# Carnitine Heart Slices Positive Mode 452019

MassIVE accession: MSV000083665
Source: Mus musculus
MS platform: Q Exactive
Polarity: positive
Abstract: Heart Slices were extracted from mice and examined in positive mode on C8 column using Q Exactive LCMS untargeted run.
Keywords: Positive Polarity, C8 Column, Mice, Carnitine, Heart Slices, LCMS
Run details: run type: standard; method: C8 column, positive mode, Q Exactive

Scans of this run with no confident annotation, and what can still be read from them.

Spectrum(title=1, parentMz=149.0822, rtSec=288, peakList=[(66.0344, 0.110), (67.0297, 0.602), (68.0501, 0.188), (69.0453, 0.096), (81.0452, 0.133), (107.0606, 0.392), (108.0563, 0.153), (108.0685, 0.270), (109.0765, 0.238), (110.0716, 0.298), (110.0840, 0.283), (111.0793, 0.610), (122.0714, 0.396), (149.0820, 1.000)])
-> Ion C7H9N4+, likely [M+H]+ of C7H8N4; structure open. Confidence 0.75.
Fragment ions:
66.0344 = C4H4N+ (C3H5N3 lost)
67.0297 = C3H3N2+ (C4H6N2 lost)
68.0501 = C4H6N+ (C3H3N3 lost)
69.0453 = C3H5N2+ (C4H4N2 lost)
81.0452 = C4H5N2+ (C3H4N2 lost)
107.0606 = C6H7N2+ (CH2N2 lost)
108.0563 = C5H6N3+ (C2H3N lost)
108.0685 = C6H8N2+•
109.0765 = C6H9N2+ (CN2 lost)
110.0716 = C5H8N3+ (C2HN lost)
122.0714 = C6H8N3+ (HCN lost)
149.0820 = C7H9N4+ (precursor)

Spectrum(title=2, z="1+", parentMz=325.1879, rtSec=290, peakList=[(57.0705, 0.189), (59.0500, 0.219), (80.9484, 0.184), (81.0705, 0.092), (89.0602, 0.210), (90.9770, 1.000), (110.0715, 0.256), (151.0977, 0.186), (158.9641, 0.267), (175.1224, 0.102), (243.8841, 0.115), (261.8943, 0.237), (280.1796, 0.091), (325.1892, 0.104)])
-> Fragments with one fitting formula: 151.0977 C7H11N4+, 110.0715 C5H8N3+, 89.0602 C4H9O2+, 81.0705 C6H9+. Commonly read as 110.0715 (histidine immonium), 89.0602 (polyethylene glycol unit), though other structures fit. Formula: undetermined. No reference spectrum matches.

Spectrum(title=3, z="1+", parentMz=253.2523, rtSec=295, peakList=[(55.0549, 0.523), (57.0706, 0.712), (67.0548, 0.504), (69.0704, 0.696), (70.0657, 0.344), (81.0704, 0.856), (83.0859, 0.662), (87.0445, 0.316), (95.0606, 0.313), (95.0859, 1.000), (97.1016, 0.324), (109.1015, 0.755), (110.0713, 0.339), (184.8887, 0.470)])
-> Fragments with one fitting formula: 109.1015 C8H13+, 97.1016 C7H13+, 95.0859 C7H11+, 83.0859 C6H11+, 81.0704 C6H9+, 69.0704 C5H9+, 67.0548 C5H7+. Formula: undetermined. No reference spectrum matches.
